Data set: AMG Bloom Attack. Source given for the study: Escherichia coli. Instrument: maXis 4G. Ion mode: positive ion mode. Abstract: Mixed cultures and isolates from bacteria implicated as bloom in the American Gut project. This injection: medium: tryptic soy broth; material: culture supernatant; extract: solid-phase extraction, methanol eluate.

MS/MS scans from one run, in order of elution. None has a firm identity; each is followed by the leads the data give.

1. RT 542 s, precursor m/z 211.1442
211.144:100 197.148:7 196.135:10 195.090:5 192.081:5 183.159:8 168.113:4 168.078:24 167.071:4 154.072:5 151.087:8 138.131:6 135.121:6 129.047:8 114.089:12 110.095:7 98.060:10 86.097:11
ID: Ion formula probably C11H19N2O2+.

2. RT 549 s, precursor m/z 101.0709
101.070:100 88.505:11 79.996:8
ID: The ion is C4H9N2O+. This scan alone may not settle the call.

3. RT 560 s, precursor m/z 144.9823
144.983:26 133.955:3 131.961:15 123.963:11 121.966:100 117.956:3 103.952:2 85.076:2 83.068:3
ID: Reads as inorganic or metal-containing ion.

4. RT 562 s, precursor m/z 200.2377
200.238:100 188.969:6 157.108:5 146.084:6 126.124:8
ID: Ion formula probably C13H30N+.

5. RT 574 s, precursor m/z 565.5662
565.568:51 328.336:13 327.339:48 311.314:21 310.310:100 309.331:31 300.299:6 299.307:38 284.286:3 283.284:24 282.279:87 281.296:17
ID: [M+H]+ of C36H72N2O2; probably N-[2-(hexadecanoylamino)ethyl]octadecanamide, CCCCCCCCCCCCCCCCCC(=O)NCCNC(=O)CCCCCCCCCCCCCCC or a near isomer. Class: Fatty Acyls.
Chance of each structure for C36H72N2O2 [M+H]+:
N-[2-(hexadecanoylamino)ethyl]octadecanamide, CCCCCCCCCCCCCCCCCC(=O)NCCNC(=O)CCCCCCCCCCCCCCC, p=0.73
other, p=0.27
Peak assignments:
281.296: C18H37N2+
282.279: C18H36NO+
299.307: C18H39N2O+
310.310: C20H40NO+
327.339: C20H43N2O+
565.568: C36H73N2O2+ (precursor)

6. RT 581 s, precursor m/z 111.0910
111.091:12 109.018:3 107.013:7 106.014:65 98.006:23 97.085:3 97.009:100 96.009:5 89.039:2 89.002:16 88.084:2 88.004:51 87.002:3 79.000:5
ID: Ion formula probably C6H11N2+. This scan alone may not settle the call. Much of the strong signal is not assigned to this ion.

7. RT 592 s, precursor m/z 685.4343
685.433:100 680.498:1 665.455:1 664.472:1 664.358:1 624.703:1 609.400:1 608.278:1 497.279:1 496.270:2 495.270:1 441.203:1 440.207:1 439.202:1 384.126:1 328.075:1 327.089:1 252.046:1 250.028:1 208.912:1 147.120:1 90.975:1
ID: Ion formula probably C42H63NaO4P+. Another ion of the same compound would help confirm this.

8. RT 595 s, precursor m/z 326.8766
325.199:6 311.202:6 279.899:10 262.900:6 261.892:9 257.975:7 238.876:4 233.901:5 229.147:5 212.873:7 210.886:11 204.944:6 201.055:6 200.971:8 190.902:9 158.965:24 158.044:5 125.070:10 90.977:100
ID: Reads as salt cluster ion (C2H6O6Cl2Na4K+).

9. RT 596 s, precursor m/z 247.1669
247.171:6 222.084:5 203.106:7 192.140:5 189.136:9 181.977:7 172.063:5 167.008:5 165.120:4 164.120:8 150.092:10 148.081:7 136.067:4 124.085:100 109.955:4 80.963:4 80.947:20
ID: The ion is C12H19N6+. This scan alone may not settle the call.
Peak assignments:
124.085: C6H10N3+

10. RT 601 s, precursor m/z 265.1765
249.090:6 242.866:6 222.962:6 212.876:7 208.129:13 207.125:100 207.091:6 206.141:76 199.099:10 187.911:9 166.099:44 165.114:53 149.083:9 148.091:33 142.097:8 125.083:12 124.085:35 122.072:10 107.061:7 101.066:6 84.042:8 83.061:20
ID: Ion formula probably C12H21N6O+. Another ion of the same compound would help confirm this.
Peak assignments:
83.061: C4H7N2+
107.061: C6H7N2+
122.072: C6H8N3+
124.085: C6H10N3+
142.097: C6H12N3O+
149.083: C7H9N4+
207.125: C10H15N4O+ (loss of C2H6N2)

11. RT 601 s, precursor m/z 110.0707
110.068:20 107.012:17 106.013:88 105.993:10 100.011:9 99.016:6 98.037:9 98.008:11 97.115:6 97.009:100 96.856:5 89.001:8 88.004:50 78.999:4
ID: The ion is C5H8N3+. This scan alone may not settle the call. Much of the strong signal is not assigned to this ion.

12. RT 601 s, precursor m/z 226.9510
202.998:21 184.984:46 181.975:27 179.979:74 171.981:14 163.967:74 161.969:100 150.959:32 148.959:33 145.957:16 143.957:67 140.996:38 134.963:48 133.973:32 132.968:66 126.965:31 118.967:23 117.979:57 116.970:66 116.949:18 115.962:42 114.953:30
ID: Reads as inorganic or metal-containing ion. This scan alone may not settle the call.

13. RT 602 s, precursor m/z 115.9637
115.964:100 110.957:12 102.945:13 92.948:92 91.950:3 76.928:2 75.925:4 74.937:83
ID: Reads as inorganic or metal-containing ion.

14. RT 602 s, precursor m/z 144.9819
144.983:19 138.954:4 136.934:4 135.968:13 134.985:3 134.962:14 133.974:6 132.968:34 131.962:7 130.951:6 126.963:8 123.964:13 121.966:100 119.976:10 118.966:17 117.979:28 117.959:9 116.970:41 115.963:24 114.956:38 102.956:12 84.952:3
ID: Reads as inorganic or metal-containing ion.

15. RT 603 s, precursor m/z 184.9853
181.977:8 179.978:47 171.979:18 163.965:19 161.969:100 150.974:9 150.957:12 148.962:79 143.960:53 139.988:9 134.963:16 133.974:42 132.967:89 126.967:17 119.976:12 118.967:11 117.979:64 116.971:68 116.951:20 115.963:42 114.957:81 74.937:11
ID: Reads as inorganic or metal-containing ion.

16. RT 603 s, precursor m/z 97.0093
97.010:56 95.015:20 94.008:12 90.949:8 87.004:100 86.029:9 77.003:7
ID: Ion formula probably C2H3F2O2+.

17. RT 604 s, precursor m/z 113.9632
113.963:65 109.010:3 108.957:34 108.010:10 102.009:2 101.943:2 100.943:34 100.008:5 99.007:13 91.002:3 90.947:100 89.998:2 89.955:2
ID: Reads as inorganic or metal-containing ion.

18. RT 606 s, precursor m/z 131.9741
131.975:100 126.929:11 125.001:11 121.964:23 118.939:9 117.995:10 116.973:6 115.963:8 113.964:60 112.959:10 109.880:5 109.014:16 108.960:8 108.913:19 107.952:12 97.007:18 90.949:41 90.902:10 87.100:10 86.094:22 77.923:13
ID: Reads as inorganic or metal-containing ion. This scan alone may not settle the call.

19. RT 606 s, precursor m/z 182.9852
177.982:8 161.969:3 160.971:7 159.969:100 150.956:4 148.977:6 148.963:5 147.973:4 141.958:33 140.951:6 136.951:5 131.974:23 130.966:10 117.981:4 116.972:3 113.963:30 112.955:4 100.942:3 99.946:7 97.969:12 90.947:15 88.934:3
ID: Reads as inorganic or metal-containing ion.

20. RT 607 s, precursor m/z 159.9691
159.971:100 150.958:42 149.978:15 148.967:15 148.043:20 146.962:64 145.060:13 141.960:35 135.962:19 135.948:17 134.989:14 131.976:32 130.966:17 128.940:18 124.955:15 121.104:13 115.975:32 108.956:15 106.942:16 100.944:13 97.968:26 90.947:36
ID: Reads as inorganic or metal-containing ion. This scan alone may not settle the call.

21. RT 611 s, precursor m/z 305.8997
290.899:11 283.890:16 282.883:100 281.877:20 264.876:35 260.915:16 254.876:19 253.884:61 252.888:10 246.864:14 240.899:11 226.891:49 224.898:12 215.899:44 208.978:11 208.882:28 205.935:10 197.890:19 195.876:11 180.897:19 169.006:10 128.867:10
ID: Reads as inorganic or metal-containing ion. This scan alone may not settle the call.

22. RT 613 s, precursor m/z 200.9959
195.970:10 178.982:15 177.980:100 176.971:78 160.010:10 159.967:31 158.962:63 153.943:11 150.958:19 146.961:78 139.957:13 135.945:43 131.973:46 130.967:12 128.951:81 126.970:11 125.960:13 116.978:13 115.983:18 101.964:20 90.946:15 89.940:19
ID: Reads as inorganic or metal-containing ion.
